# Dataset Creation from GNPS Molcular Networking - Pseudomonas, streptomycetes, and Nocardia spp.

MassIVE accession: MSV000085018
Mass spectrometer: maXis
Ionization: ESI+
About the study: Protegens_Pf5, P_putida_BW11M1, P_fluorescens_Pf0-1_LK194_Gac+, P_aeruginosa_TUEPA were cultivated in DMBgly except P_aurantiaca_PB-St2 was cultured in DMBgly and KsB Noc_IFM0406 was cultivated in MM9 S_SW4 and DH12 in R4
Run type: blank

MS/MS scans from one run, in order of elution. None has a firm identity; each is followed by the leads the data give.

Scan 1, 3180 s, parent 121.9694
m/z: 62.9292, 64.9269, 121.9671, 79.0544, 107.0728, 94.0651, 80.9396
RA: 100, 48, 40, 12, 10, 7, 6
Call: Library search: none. No confident formula.

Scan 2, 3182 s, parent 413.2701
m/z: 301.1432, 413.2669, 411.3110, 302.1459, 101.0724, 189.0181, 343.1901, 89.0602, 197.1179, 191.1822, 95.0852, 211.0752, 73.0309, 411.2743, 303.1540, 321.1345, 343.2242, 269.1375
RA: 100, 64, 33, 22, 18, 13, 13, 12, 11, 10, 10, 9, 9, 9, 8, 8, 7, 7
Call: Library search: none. No confident formula. Fragments with one fitting formula: 95.0852 C7H11+, 89.0602 C4H9O2+.

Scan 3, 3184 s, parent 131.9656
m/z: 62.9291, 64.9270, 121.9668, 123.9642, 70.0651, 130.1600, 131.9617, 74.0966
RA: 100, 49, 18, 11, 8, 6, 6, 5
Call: Likely inorganic or metal-containing ion. (p = 0.80)

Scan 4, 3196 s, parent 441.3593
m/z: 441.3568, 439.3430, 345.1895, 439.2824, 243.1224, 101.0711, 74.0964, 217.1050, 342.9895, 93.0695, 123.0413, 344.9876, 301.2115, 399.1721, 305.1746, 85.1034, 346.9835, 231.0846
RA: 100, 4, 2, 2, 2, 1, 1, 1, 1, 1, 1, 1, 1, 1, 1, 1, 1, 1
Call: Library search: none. No confident formula. Fragments with one fitting formula: 101.0711 C4H9N2O+, 93.0695 C7H9+, 74.0964 C4H12N+.

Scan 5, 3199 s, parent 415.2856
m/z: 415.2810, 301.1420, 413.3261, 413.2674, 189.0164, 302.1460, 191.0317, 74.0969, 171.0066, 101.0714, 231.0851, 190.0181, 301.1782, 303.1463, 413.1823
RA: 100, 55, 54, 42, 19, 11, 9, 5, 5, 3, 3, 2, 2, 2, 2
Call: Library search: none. No confident formula. Fragments with one fitting formula: 101.0714 C4H9N2O+, 74.0969 C4H12N+.

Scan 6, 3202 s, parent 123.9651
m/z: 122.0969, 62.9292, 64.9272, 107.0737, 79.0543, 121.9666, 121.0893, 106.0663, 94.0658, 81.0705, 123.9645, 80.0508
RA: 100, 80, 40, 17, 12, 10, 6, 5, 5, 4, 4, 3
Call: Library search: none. No confident formula.

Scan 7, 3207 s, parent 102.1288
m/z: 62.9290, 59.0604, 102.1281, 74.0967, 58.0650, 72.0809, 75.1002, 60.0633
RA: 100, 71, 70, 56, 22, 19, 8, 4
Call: Likely formula C6H15N ([M+H]+, ion C6H16N+). Much of the strong signal is not assigned to this ion.

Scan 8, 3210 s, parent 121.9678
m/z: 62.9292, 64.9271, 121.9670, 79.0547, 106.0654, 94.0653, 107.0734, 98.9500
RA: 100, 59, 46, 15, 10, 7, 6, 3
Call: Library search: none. No confident formula.

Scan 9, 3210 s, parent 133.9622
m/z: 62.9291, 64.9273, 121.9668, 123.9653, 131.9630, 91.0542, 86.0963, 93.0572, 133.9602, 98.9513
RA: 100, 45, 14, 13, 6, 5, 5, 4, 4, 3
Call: Likely inorganic or metal-containing ion. (p = 0.80)

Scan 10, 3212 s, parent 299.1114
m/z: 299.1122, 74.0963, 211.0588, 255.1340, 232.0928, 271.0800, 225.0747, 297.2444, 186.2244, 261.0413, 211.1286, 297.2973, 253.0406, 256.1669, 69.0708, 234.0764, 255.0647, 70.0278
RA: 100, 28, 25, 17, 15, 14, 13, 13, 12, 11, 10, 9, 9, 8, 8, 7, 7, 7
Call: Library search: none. No confident formula. Precursor loses C2H4 to 271.0800. Fragments with one fitting formula: 74.0963 C4H12N+, 70.0278 C3H4NO+, 69.0708 C5H9+.

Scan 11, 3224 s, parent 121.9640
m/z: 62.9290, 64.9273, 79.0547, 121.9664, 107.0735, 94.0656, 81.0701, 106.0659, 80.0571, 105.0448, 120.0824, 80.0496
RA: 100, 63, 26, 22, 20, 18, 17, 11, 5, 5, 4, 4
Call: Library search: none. No confident formula.

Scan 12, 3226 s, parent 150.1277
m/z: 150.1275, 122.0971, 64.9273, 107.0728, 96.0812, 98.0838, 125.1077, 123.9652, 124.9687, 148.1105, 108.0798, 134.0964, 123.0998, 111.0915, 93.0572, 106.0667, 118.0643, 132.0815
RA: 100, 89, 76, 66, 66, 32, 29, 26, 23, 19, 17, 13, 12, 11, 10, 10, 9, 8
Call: Ion formula C10H16N+; adduct and structure open.

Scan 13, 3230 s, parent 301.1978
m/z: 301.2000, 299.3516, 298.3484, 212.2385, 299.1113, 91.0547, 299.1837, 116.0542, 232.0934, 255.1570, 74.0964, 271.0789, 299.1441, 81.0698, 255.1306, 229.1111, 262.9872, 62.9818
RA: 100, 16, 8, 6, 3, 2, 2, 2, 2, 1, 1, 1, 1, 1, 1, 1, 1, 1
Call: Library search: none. No confident formula. Fragments with one fitting formula: 91.0547 C7H7+, 81.0698 C6H9+, 74.0964 C4H12N+.

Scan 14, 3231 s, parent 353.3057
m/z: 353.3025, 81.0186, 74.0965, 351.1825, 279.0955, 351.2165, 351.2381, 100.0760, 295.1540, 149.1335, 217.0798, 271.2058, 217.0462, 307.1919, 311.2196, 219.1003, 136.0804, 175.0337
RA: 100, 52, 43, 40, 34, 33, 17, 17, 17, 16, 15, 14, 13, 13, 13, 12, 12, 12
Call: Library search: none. No confident formula. Fragments with one fitting formula: 149.1335 C11H17+, 74.0965 C4H12N+.

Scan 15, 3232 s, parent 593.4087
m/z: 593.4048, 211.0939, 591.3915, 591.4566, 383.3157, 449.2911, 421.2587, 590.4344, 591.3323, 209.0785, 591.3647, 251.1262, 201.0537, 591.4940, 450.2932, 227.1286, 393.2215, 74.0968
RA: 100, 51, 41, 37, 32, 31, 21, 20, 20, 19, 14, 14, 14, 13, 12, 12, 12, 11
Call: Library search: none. No confident formula. Fragments with one fitting formula: 74.0968 C4H12N+.

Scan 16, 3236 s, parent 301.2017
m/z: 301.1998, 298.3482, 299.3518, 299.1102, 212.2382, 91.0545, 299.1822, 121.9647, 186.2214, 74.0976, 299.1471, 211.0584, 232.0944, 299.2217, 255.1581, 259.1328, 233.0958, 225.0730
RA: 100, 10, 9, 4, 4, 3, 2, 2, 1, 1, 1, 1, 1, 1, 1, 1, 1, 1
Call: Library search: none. No confident formula. Fragments with one fitting formula: 91.0545 C7H7+, 74.0976 C4H12N+. Possible markers: 91.0545 (benzyl or tropylium).

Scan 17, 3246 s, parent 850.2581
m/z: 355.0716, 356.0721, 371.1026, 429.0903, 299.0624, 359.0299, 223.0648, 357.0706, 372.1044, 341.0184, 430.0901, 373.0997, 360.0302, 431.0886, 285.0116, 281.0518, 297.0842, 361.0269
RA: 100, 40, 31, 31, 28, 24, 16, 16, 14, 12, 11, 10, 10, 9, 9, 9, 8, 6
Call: Likely siloxane background ion. (p = 0.95)

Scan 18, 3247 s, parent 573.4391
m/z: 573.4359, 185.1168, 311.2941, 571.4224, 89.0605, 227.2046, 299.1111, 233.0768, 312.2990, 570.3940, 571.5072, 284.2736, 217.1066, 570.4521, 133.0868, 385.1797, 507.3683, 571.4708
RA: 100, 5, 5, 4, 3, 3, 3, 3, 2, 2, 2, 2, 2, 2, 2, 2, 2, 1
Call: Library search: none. No confident formula. Fragments with one fitting formula: 133.0868 C6H13O3+, 89.0605 C4H9O2+. Possible markers: 133.0868 (polyethylene glycol unit), 89.0605 (polyethylene glycol unit).

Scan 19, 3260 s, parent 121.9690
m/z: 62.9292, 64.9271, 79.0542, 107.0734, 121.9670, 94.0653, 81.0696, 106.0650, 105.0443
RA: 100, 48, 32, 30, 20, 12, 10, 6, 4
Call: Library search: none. No confident formula.

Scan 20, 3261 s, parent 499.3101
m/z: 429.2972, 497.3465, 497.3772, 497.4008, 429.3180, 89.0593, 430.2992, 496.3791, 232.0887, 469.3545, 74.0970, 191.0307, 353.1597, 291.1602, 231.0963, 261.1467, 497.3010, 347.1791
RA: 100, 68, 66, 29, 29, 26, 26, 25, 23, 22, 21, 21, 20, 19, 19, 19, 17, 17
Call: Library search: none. No confident formula. Fragments with one fitting formula: 89.0593 C4H9O2+, 74.0970 C4H12N+. Possible markers: 89.0593 (polyethylene glycol unit).

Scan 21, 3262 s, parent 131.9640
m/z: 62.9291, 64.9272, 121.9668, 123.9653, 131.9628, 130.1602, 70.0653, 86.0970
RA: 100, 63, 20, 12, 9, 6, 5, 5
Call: Likely inorganic or metal-containing ion. (p = 0.80)

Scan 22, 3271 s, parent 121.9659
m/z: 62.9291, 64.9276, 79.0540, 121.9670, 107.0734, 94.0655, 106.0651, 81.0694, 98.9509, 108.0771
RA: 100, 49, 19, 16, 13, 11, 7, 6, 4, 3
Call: Likely inorganic or metal-containing ion. (p = 0.80)

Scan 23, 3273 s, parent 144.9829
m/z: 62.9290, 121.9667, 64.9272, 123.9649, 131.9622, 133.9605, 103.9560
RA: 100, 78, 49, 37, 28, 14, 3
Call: Likely inorganic or metal-containing ion. (p = 0.80)

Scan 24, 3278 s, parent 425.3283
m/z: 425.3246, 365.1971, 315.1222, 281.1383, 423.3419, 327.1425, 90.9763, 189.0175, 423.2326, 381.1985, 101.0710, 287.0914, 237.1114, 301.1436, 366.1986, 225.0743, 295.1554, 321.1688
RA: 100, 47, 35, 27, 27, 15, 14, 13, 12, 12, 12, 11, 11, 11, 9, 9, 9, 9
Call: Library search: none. No confident formula. Fragments with one fitting formula: 101.0710 C4H9N2O+.

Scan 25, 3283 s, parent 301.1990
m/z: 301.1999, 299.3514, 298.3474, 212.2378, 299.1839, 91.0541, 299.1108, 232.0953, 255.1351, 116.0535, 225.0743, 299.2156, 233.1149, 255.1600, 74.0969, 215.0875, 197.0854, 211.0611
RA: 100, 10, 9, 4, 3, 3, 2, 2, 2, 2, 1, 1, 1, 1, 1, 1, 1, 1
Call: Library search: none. No confident formula. Fragments with one fitting formula: 91.0541 C7H7+, 74.0969 C4H12N+. Possible markers: 91.0541 (benzyl or tropylium).
